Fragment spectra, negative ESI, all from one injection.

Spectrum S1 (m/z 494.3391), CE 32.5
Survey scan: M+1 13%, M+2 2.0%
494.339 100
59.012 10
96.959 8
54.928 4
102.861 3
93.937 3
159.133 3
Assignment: Tentative composition C29H49O4S-. The selected precursor is its M+1 isotope peak. RT 158 s.

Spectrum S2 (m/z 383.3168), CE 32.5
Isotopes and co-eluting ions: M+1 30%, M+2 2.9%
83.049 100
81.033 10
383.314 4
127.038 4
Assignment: Ion C23H43O4-, likely [M-H]- of C23H44O4; structure open. Some main peaks are unassigned, so the spectrum may be mixed. RT 159 s.

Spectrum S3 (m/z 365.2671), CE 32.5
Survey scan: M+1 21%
283.264 100 C18H35O2- (loss of C2H3NaO2)
59.012 19
365.268 5 precursor
Assignment: Tentative composition C20H38NaO4-. Another ion of the same compound would help confirm this. Confidence 0.86. RT 160 s.

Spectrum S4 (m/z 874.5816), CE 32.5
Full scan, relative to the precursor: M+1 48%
281.248 100 C18H33O2-
311.223 55 C18H31O4-
800.545 24 C43H79NO10P- (loss of C3H6O2)
171.101 13 C9H15O3-
168.042 13 C4H11NO4P-
78.958 13
283.264 11 C18H35O2-
293.211 9 C18H29O3-
412.440 8
806.554 8 C42H81NO11P- (loss of C4H4O)
518.800 6
212.920 6
194.769 6
Assignment: Tentatively the lipid PC 36:3;O2 (C44H82NO10P, [M+CH3COO]-). Confidence 0.84. RT 160 s.

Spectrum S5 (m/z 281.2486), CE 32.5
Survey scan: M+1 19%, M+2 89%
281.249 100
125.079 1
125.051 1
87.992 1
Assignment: The ion is C18H33O2-. May be an in-source fragment. RT 160 s.

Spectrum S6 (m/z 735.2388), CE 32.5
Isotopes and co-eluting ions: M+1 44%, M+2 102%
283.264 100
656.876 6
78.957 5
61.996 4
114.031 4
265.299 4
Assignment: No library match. Ranked ion formulas (unconfirmed): C49H35O7- (48% of fragment height). RT 161 s.

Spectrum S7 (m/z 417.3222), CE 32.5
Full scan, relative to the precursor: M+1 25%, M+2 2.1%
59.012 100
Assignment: Tentative composition C23H45O6-. Some main peaks are unassigned, so the spectrum may be mixed. RT 164 s.

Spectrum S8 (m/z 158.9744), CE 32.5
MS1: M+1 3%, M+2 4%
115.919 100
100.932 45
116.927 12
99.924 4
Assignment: Likely inorganic or metal-containing ion. Confidence 0.80. RT 165 s.

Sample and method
Sample origin: Homo sapiens
Instrument: Thermo Q Exactive Orbitrap
Study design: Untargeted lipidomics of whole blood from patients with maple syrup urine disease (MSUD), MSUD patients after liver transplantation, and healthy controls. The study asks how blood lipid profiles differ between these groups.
Material: whole blood
Method: reversed-phase C18, negative mode
Clinical group: healthy control
Extract: methanol
Sample metadata: chromatography: Reversed phase; Phenomenex Kinetex C18 (30 x 2.1mm,1.7um)
Title: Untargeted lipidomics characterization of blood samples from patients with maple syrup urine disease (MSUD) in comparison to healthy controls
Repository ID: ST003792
